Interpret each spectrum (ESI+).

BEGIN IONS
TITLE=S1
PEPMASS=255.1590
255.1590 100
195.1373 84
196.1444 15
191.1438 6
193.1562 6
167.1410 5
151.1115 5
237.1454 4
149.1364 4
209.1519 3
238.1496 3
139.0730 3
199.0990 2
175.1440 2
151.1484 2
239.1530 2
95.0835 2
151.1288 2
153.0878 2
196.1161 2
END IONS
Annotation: C14H23O4+; most likely C14H22O4 as [M+H]+. No structure assigned. This scan alone may not settle the call. RT 4.4 min.
Annotated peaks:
m/z 151.1115 C10H15O+
m/z 191.1438 C13H19O+ (loss of CH2O2 + H2O)
m/z 195.1373 C12H19O2+ (loss of C2H4O2)
m/z 255.1590 precursor

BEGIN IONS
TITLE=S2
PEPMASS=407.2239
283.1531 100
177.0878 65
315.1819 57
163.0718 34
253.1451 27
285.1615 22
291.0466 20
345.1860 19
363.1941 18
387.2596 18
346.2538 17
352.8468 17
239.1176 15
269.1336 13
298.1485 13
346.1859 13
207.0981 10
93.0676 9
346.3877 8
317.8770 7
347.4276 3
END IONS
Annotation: Best ion formula, uncertain: C15H31N6O7+. This scan alone may not settle the call. RT 4.0 min.
Candidates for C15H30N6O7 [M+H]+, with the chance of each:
COCOCN(COC)c1nc(N(CO)COC)nc(N(COC)COC)n1, p=0.31
other, p=0.69
Annotated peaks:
m/z 269.1336 C9H21N2O7+
m/z 283.1531 C13H21N3O4+•
m/z 345.1860 C13H25N6O5+ (loss of C2H6O2)
m/z 346.1859 C14H26N4O6+•

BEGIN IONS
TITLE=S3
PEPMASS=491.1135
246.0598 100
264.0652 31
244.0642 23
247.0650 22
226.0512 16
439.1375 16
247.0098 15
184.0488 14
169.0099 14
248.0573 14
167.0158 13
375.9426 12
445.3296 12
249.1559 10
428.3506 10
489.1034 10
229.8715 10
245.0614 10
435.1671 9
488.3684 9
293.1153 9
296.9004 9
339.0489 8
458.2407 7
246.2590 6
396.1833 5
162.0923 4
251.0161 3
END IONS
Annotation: Composition C20H25F2N2O6S2+; not identified further. This scan alone may not settle the call. RT 3.5 min.

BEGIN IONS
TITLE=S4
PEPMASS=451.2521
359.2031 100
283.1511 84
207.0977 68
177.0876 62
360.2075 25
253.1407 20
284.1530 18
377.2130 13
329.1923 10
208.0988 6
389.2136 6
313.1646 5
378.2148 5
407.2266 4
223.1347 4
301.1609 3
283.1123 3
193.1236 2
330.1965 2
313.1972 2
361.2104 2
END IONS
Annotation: Best ion formula, uncertain: C17H35N6O8+. RT 4.2 min.
Candidates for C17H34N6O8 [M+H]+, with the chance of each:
COCOCN(COC)c1nc(N(COC)COC)nc(N(COC)COCOC)n1, p=0.17
other, p=0.83
Annotated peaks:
m/z 253.1407 C9H21N2O6+
m/z 283.1511 C10H23N2O7+
m/z 359.2031 C14H27N6O5+ (loss of C3H8O3)
m/z 377.2130 C14H29N6O6+ (loss of C3H6O2)
m/z 389.2136 C15H29N6O6+ (loss of C2H6O2)
m/z 407.2266 C15H31N6O7+ (loss of C2H4O)

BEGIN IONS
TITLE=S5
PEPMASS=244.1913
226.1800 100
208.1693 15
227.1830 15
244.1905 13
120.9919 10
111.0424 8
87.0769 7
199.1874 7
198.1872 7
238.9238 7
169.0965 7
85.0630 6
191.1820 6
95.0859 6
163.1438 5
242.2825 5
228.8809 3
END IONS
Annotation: Composition C13H26NO3+; not identified further. This scan alone may not settle the call. RT 4.1 min.
Annotated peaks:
m/z 95.0859 C7H11+
m/z 208.1693 C13H22NO+ (loss of 2 H2O)
m/z 226.1800 C13H24NO2+ (loss of H2O)
m/z 244.1905 precursor

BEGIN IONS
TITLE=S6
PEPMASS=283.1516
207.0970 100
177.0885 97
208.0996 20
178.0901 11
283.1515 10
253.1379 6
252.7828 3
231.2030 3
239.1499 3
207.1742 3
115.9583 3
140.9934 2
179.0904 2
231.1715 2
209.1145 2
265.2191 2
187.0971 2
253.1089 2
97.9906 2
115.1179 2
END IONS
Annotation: Best ion formula, uncertain: C11H19N6O3+. Possibly formed in the source. RT 3.9 min.

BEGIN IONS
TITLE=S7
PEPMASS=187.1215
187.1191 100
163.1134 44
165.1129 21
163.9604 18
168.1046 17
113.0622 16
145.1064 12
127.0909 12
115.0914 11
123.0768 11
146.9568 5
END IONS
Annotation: Best ion formula, uncertain: C10H16N2Na+. Another ion of the same compound would help confirm this. Much of the strong signal is not assigned to this ion. RT 4.2 min.

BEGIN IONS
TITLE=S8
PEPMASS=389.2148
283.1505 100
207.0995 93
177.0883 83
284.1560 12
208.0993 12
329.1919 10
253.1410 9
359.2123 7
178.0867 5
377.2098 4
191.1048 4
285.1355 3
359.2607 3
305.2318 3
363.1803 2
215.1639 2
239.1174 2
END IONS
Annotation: C15H29N6O6+; most likely C15H28N6O6 as [M+H]+. No structure assigned. RT 4.0 min.
Candidates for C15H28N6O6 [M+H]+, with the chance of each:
COCN(COC)c1nc(N(COC)COC)nc(N2COC(C)OC2)n1, p=0.09
COCN(CC=O)c1nc(N(COC)COC)nc(N(COC)COC)n1, p=0.06
other, p=0.85
Annotated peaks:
m/z 177.0883 C7H9N6+
m/z 178.0867 C10H12NO2+
m/z 191.1048 C8H11N6+
m/z 207.0995 C8H11N6O+
m/z 283.1505 C11H19N6O3+
m/z 329.1919 C13H25N6O4+ (loss of C2H4O2)

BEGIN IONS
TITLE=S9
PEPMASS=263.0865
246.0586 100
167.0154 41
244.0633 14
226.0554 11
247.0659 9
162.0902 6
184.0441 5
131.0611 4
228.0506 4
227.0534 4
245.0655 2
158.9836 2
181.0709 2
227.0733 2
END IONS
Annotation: Likely 4-(2-acetamidoethyl)benzenesulfonyl fluoride, CC(=O)NCCc1ccc(S(=O)(=O)F)cc1 (C10H12FNO3S, [M+NH4]+). Likely class: Benzene and substituted derivatives. RT 3.5 min.
Candidates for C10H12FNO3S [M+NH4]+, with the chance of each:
4-(2-acetamidoethyl)benzenesulfonyl fluoride, CC(=O)NCCc1ccc(S(=O)(=O)F)cc1, p=0.74
other, p=0.26
Annotated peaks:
m/z 162.0902 C10H12NO+ (*c1ccc(CCNC(C)=O)cc1)
m/z 167.0154 C8H7O2S+ (loss of C2H9FN2O)
m/z 184.0441 C5H11FNO3S+ (loss of C5H5N)
m/z 226.0554 C10H11FN2OS+•
m/z 246.0586 C10H13FNO3S+ (loss of NH3)

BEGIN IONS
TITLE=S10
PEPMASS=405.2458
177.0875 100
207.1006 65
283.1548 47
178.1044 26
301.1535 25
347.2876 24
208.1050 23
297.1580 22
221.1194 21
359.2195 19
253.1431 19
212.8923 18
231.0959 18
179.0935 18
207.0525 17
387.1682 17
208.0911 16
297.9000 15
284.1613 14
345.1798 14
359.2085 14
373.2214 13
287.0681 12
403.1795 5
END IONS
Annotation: C16H33N6O6+; most likely C16H32N6O6 as [M+H]+. No structure assigned. RT 4.3 min.
Candidates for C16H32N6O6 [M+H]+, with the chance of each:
CCOCN(COC)c1nc(N(COC)COC)nc(N(COC)COC)n1, p=0.38
other, p=0.62
Annotated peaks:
m/z 207.1006 C12H15O3+
m/z 284.1613 C13H22N3O4+
m/z 373.2214 C15H29N6O5+ (loss of CH4O)

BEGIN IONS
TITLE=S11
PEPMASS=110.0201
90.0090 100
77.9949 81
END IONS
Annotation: Reads as magnesium adduct ion (MgC2H7O2Na+). This scan alone may not settle the call. RT 3.6 min.

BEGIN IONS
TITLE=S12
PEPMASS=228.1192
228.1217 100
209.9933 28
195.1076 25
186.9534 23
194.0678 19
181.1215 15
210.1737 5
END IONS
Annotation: Best ion formula, uncertain: C9H19NNaO4+. Another ion of the same compound would help confirm this. RT 4.0 min.

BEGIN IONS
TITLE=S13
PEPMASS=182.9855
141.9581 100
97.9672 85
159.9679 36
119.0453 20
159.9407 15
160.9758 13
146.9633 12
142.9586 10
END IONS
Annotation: Likely inorganic or metal-containing ion. RT 4.0 min.

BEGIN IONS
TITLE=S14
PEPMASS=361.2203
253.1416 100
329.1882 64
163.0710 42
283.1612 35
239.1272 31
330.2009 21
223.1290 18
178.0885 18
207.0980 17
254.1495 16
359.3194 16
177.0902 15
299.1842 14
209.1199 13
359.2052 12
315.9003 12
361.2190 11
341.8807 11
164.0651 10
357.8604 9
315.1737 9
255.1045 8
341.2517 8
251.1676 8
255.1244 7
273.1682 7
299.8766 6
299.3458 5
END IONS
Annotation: Best ion formula, uncertain: C14H29N6O5+. RT 3.7 min.
Annotated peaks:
m/z 163.0710 C5H11N2O4+
m/z 207.0980 C7H15N2O5+
m/z 223.1290 C8H19N2O5+
m/z 253.1416 C12H19N3O3+•
m/z 254.1495 C12H20N3O3+
m/z 330.2009 C13H26N6O4+•
m/z 361.2190 precursor

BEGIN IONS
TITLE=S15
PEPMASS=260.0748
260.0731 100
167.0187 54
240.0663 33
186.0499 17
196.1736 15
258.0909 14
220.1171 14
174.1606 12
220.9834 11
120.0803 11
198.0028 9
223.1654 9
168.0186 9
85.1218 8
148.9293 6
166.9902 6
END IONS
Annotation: Fragments with one fitting formula: 120.0803 C8H10N+. RT 3.8 min.

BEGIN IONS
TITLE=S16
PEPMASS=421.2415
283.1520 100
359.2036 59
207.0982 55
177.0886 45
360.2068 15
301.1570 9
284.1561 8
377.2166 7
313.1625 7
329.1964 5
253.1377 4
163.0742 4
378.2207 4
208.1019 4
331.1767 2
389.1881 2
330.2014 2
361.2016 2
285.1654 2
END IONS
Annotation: Likely COCOCN(COC)c1nc(N(COC)COC)nc(N(COC)COC)n1 (C16H32N6O7, [M+H]+). Likely class: Organonitrogen compounds. RT 4.1 min.
Candidates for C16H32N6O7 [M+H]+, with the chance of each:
COCOCN(COC)c1nc(N(COC)COC)nc(N(COC)COC)n1, p=0.73
other, p=0.27
Annotated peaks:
m/z 177.0886 C7H9N6+
m/z 359.2036 C14H27N6O5+ (*CN(COC)c1nc(N(COC)COC)nc(N(COC)COC)n1)
m/z 377.2166 C14H29N6O6+ (loss of C2H4O)

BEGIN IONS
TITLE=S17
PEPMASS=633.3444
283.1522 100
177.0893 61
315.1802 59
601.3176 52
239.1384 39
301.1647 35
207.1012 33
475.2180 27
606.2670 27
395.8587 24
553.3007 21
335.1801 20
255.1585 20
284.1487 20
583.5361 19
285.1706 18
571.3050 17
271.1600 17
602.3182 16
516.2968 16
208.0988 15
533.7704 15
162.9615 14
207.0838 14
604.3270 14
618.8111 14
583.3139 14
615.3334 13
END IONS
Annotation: Mass differences fit H2O to 615.3334, CH4O to 601.3176. RT 4.1 min.

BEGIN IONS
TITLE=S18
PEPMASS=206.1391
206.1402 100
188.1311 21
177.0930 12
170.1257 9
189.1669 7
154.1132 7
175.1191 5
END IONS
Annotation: Best ion formula, uncertain: C9H20NO4+. RT 3.8 min.

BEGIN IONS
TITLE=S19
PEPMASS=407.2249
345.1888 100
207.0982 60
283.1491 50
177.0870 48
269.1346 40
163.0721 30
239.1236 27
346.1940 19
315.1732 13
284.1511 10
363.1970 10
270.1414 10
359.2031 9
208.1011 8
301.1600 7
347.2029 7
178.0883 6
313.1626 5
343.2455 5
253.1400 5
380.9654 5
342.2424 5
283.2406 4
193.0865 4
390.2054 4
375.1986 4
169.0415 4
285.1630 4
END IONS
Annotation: Best ion formula, uncertain: C15H31N6O7+. RT 3.6 min.
Candidates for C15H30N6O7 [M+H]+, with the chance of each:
COCOCN(COC)c1nc(N(CO)COC)nc(N(COC)COC)n1, p=0.26
other, p=0.74
Annotated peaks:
m/z 193.0865 C11H13O3+
m/z 239.1236 C8H19N2O6+
m/z 253.1400 C9H21N2O6+
m/z 269.1346 C9H21N2O7+
m/z 270.1414 C7H20N5O6+
m/z 283.1491 C10H23N2O7+
m/z 301.1600 C11H21N6O4+
m/z 313.1626 C12H21N6O4+ (loss of C3H10O3)
m/z 345.1888 C13H25N6O5+ (loss of C2H6O2)
m/z 347.2029 C13H27N6O5+ (loss of C2H4O2)
m/z 359.2031 C14H27N6O5+ (loss of CH4O2)
m/z 363.1970 C13H27N6O6+ (loss of C2H4O)

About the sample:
Organism: Homo sapiens
Mass spectrometer: maXis
Method: C18 reverse phase, ESI positive, maXis
Material: saliva
Extract: methanol-water (4:1)
Dentition stage: Mixed
Clinical group: severe dental caries
Project: Children Saliva
